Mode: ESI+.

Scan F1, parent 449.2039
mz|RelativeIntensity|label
449.2061|100|precursor
84.0806|69|C5H10N+
104.0527|39|C4H10NS+
129.1021|38|C6H13N2O+
102.0548|38|C4H8NO2+
84.0442|27|C4H6NO+
147.1126|26|C6H15N2O2+
130.0861|25|C6H12NO2+
56.0497|22|C3H6N+
120.0808|21|C8H10N+
Annotation: C18H33N4O7S+; most likely C18H32N4O7S as [M+H]+. No structure assigned. Retention time: 2.2 min.
Candidates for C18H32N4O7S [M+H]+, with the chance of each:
CSCCC(NC(C)=O)C(=O)NC(CCC(=O)O)C(=O)NC(CCCCN)C(=O)O (in silico): 21%
something else: 79%

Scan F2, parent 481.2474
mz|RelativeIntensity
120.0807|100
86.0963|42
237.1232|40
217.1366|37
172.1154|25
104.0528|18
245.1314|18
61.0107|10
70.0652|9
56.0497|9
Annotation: Formula candidates: C23H37N4O5S+, score 0.33. By mass alone: 120.0807 C8H10N+, 86.0963 C5H12N+, 70.0652 C4H8N+, 56.0497 C3H6N+. Often a marker: 120.0807 (phenylalanine immonium), 86.0963 (leucine or isoleucine immonium); isomers are possible. Retention time: 4.4 min.

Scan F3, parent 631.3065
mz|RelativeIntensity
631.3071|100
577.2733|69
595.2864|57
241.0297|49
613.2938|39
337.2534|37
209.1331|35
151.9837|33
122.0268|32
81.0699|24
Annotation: Mass differences fit 2 H2O to 595.2864. By mass alone: 81.0699 C6H9+. Retention time: 5.2 min.

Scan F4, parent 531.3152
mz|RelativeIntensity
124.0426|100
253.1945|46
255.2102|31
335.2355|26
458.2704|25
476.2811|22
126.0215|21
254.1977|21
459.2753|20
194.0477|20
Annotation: C27H48NO7S+; most likely C27H47NO7S as [M+H]+. No structure assigned. The selected precursor is its M+1 isotope peak. Retention time: 5.4 min.

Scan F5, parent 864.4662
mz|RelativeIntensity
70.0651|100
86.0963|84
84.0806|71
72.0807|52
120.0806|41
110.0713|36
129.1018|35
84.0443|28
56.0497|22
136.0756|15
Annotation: By mass alone: 136.0756 C8H10NO+, 129.1018 C6H13N2O+, 120.0806 C8H10N+, 110.0713 C5H8N3+, 86.0963 C5H12N+, 84.0806 C5H10N+, 84.0443 C4H6NO+, 72.0807 C4H10N+, 70.0651 C4H8N+, 56.0497 C3H6N+. Often a marker: 136.0756 (tyrosine immonium), 120.0806 (phenylalanine immonium), 110.0713 (histidine immonium); isomers are possible. Retention time: 5.1 min.

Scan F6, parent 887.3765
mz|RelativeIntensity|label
120.0806|100|C8H10N+
86.0962|16|C5H12N+
207.1127|13|C11H15N2O2+
70.0651|8|C4H8N+
235.1070|8|C12H15N2O3+
263.1025|8|C13H15N2O4+
217.0966|6|C12H13N2O2+
332.1224|4|
60.0445|3|
144.0806|3|
Annotation: C40H55N8O15+; most likely C40H54N8O15 as [M+H]+. No structure assigned. Retention time: 4.3 min.

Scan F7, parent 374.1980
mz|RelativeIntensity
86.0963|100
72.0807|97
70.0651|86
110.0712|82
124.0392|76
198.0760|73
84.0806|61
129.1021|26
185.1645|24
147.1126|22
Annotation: By mass alone: 147.1126 C6H15N2O2+, 129.1021 C6H13N2O+, 124.0392 C6H6NO2+, 110.0712 C5H8N3+, 86.0963 C5H12N+, 84.0806 C5H10N+, 72.0807 C4H10N+, 70.0651 C4H8N+. Often a marker: 110.0712 (histidine immonium), 86.0963 (leucine or isoleucine immonium), 84.0806 (lysine or pipecolate immonium); isomers are possible. Retention time: 1.3 min.

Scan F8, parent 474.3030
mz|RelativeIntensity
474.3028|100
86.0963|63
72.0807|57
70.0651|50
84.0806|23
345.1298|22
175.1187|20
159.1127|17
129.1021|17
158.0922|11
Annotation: By mass alone: 159.1127 C7H15N2O2+, 158.0922 C6H12N3O2+, 129.1021 C6H13N2O+, 86.0963 C5H12N+, 84.0806 C5H10N+, 72.0807 C4H10N+, 70.0651 C4H8N+. Often a marker: 86.0963 (leucine or isoleucine immonium), 84.0806 (lysine or pipecolate immonium), 70.0651 (proline immonium); isomers are possible. Retention time: 3.0 min.

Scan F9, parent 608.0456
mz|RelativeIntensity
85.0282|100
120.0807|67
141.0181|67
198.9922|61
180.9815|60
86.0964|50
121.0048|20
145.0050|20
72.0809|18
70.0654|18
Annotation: By mass alone: 141.0181 C6H5O4+, 120.0807 C8H10N+, 86.0964 C5H12N+, 85.0282 C4H5O2+, 72.0809 C4H10N+, 70.0654 C4H8N+. Often a marker: 120.0807 (phenylalanine immonium), 86.0964 (leucine or isoleucine immonium), 70.0654 (proline immonium); isomers are possible. Retention time: 4.7 min.

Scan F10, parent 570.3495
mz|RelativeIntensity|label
70.0650|100|C4H8N+
229.1542|72|C11H21N2O3+
215.1385|27|C10H19N2O3+
86.0963|27|C5H12N+
72.0807|18|C4H10N+
243.1332|13|C11H19N2O4+
84.0442|7|C4H6NO+
102.0548|7|C4H8NO2+
197.1271|5|
328.2214|4|
Annotation: C27H48N5O8+; most likely C27H47N5O8 as [M+H]+. No structure assigned. Retention time: 4.5 min.

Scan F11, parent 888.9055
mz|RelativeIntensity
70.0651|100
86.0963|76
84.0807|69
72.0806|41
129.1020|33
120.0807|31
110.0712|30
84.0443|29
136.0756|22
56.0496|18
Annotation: By mass alone: 136.0756 C8H10NO+, 129.1020 C6H13N2O+, 120.0807 C8H10N+, 110.0712 C5H8N3+, 86.0963 C5H12N+, 84.0807 C5H10N+, 84.0443 C4H6NO+, 72.0806 C4H10N+, 70.0651 C4H8N+, 56.0496 C3H6N+. Often a marker: 136.0756 (tyrosine immonium), 120.0807 (phenylalanine immonium), 110.0712 (histidine immonium); isomers are possible. Retention time: 5.0 min.

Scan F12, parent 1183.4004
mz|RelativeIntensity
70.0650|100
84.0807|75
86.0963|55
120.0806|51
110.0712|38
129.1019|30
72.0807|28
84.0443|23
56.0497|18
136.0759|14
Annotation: By mass alone: 136.0759 C8H10NO+, 129.1019 C6H13N2O+, 120.0806 C8H10N+, 110.0712 C5H8N3+, 86.0963 C5H12N+, 84.0807 C5H10N+, 84.0443 C4H6NO+, 72.0807 C4H10N+, 70.0650 C4H8N+, 56.0497 C3H6N+. Often a marker: 120.0806 (phenylalanine immonium), 110.0712 (histidine immonium), 86.0963 (leucine or isoleucine immonium); isomers are possible. Retention time: 4.9 min.

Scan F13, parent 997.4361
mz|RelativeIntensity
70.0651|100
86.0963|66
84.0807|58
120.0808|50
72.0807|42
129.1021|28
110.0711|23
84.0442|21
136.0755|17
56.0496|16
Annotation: By mass alone: 136.0755 C8H10NO+, 129.1021 C6H13N2O+, 120.0808 C8H10N+, 110.0711 C5H8N3+, 86.0963 C5H12N+, 84.0807 C5H10N+, 84.0442 C4H6NO+, 72.0807 C4H10N+, 70.0651 C4H8N+, 56.0496 C3H6N+. Often a marker: 136.0755 (tyrosine immonium), 120.0808 (phenylalanine immonium), 110.0711 (histidine immonium); isomers are possible. Retention time: 4.9 min.

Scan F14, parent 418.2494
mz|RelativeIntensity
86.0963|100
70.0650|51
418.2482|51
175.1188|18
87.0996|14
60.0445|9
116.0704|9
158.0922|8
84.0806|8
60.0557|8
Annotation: By mass alone: 158.0922 C6H12N3O2+, 116.0704 C5H10NO2+, 86.0963 C5H12N+, 84.0806 C5H10N+, 70.0650 C4H8N+, 60.0445 C2H6NO+. Often a marker: 86.0963 (leucine or isoleucine immonium), 70.0650 (proline immonium); isomers are possible. Retention time: 3.0 min.

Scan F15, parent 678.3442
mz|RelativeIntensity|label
86.0963|100|C5H12N+
235.1073|73|C12H15N2O3+
120.0807|70|C8H10N+
263.1024|36|C13H15N2O4+
376.1856|32|C19H26N3O5+
70.0651|28|C4H8N+
72.0807|24|C4H10N+
303.1663|19|C12H23N4O5+
175.0866|17|C10H11N2O+
447.2231|16|
Annotation: C31H48N7O10+; most likely C31H47N7O10 as [M+H]+. No structure assigned. Retention time: 4.4 min.
Candidates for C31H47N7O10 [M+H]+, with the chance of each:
CC(C)CC(NC(=O)C(Cc1ccccc1)NC(=O)C(N)CC(=O)O)C(=O)NC(C)C(=O)NCC(=O)NCC(=O)NC(C(=O)O)C(C)C (in silico): 19%
something else: 81%

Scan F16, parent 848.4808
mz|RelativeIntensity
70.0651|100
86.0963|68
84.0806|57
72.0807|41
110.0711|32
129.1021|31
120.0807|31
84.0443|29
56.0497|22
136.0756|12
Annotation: By mass alone: 136.0756 C8H10NO+, 129.1021 C6H13N2O+, 120.0807 C8H10N+, 110.0711 C5H8N3+, 86.0963 C5H12N+, 84.0806 C5H10N+, 84.0443 C4H6NO+, 72.0807 C4H10N+, 70.0651 C4H8N+, 56.0497 C3H6N+. Often a marker: 120.0807 (phenylalanine immonium), 110.0711 (histidine immonium), 86.0963 (leucine or isoleucine immonium); isomers are possible. Retention time: 5.2 min.

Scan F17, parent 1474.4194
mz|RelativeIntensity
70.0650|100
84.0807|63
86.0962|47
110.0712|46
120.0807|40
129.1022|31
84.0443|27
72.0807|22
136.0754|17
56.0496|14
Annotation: By mass alone: 136.0754 C8H10NO+, 129.1022 C6H13N2O+, 120.0807 C8H10N+, 110.0712 C5H8N3+, 86.0962 C5H12N+, 84.0807 C5H10N+, 84.0443 C4H6NO+, 72.0807 C4H10N+, 70.0650 C4H8N+, 56.0496 C3H6N+. Often a marker: 136.0754 (tyrosine immonium), 120.0807 (phenylalanine immonium), 110.0712 (histidine immonium); isomers are possible. Retention time: 4.9 min.

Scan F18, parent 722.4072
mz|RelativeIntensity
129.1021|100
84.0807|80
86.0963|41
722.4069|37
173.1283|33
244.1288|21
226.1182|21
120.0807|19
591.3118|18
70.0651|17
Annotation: By mass alone: 173.1283 C8H17N2O2+, 129.1021 C6H13N2O+, 120.0807 C8H10N+, 86.0963 C5H12N+, 84.0807 C5H10N+, 70.0651 C4H8N+. Often a marker: 120.0807 (phenylalanine immonium), 86.0963 (leucine or isoleucine immonium), 84.0807 (lysine or pipecolate immonium); isomers are possible. Retention time: 4.2 min.

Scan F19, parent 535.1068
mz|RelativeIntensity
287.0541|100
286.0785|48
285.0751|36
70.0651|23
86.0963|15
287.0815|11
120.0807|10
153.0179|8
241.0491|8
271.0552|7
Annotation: By mass alone: 120.0807 C8H10N+, 86.0963 C5H12N+, 70.0651 C4H8N+. Often a marker: 86.0963 (leucine or isoleucine immonium), 70.0651 (proline immonium); isomers are possible. Retention time: 4.2 min.

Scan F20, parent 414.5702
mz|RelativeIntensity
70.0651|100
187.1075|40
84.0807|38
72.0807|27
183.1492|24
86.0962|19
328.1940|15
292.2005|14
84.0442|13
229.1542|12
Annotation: By mass alone: 86.0962 C5H12N+, 84.0807 C5H10N+, 84.0442 C4H6NO+, 72.0807 C4H10N+, 70.0651 C4H8N+. Often a marker: 84.0807 (lysine or pipecolate immonium), 70.0651 (proline immonium); isomers are possible. Retention time: 3.5 min.

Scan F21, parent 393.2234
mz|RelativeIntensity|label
120.0807|100|C8H10N+
393.2228|80|precursor
70.0651|37|C4H8N+
175.1186|24|C6H15N4O2+
84.0807|23|C5H10N+
72.0807|13|C4H10N+
191.1180|13|C11H15N2O+
86.0962|12|C5H12N+
116.0705|11|C5H10NO2+
158.0926|10|C6H12N3O2+
Annotation: [M+H]+ of C18H28N6O4; a weak lead is Ala-Phe-Arg, CC(N)C(=O)NC(Cc1ccccc1)C(=O)NC(CCCN=C(N)N)C(=O)O or something close to it. Retention time: 1.1 min.
Candidates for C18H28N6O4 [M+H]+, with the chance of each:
Ala-Phe-Arg, CC(N)C(=O)NC(Cc1ccccc1)C(=O)NC(CCCN=C(N)N)C(=O)O: 35%
Phe-Ala-Arg, CC(NC(=O)C(N)Cc1ccccc1)C(=O)NC(CCCNC(=N)N)C(=O)O: 13%
something else: 52%

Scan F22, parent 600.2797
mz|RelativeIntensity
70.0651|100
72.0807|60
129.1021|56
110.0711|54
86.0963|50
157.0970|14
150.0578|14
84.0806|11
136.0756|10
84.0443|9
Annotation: By mass alone: 157.0970 C7H13N2O2+, 136.0756 C8H10NO+, 129.1021 C6H13N2O+, 110.0711 C5H8N3+, 86.0963 C5H12N+, 84.0806 C5H10N+, 84.0443 C4H6NO+, 72.0807 C4H10N+, 70.0651 C4H8N+. Often a marker: 110.0711 (histidine immonium), 86.0963 (leucine or isoleucine immonium), 70.0651 (proline immonium); isomers are possible. Retention time: 4.0 min.

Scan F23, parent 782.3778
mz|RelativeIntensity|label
110.0711|100|C5H8N3+
782.3751|55|precursor
86.0963|25|C5H12N+
230.0765|18|C8H12N3O5+
70.0650|17|C4H8N+
213.0502|13|C8H9N2O5+
190.0610|11|C9H8N3O2+
195.0398|10|C8H7N2O4+
235.0817|9|
269.1606|8|C12H21N4O3+
Annotation: C32H52N11O12+; most likely C32H51N11O12 as [M+H]+. No structure assigned. Retention time: 3.6 min.

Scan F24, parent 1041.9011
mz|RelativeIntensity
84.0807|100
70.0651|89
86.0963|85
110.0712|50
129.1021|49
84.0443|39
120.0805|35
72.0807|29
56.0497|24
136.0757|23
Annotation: By mass alone: 136.0757 C8H10NO+, 129.1021 C6H13N2O+, 120.0805 C8H10N+, 110.0712 C5H8N3+, 86.0963 C5H12N+, 84.0807 C5H10N+, 84.0443 C4H6NO+, 72.0807 C4H10N+, 70.0651 C4H8N+, 56.0497 C3H6N+. Often a marker: 136.0757 (tyrosine immonium), 120.0805 (phenylalanine immonium), 110.0712 (histidine immonium); isomers are possible. Retention time: 5.2 min.

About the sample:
Organism or sample type: Mus musculus
Mass spectrometer: Q Exactive
Run details: material: cecum; extract: 70% methanol
Study: BAAT knockout mouse metabolome
